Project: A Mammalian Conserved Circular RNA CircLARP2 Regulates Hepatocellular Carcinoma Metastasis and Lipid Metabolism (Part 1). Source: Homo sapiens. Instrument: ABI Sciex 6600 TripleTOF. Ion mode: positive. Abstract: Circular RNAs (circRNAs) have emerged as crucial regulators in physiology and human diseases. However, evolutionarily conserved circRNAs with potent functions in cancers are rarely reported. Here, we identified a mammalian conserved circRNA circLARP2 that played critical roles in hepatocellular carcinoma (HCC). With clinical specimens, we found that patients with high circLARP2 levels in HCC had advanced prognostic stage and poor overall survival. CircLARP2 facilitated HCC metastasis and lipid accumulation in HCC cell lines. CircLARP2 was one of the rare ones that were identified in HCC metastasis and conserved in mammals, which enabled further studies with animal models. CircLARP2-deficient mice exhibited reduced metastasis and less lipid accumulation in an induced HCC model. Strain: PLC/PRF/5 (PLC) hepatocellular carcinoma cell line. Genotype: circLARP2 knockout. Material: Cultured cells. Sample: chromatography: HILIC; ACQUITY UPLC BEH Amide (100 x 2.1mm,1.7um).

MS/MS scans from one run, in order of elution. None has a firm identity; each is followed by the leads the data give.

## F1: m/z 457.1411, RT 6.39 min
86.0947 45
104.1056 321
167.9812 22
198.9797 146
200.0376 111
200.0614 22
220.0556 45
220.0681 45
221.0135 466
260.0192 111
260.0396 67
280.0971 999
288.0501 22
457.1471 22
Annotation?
Fragments with one fitting formula: 104.1056 C5H14NO+. Commonly read as 104.1056 (choline), though other structures fit. Tentative formulas, best first: C23H25N2O6S+ 0.11. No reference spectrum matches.

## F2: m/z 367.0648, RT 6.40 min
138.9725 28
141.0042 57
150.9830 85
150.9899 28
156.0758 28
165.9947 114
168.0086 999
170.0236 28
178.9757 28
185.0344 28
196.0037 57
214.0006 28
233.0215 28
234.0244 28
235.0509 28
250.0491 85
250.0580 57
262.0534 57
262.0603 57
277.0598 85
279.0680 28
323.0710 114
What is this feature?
Formula: undetermined. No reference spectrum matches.

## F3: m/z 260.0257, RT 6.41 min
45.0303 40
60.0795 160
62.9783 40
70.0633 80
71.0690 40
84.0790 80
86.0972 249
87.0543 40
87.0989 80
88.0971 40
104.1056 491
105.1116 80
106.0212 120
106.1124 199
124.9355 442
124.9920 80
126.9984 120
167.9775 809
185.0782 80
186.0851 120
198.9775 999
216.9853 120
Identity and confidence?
Formula: undetermined. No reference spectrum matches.
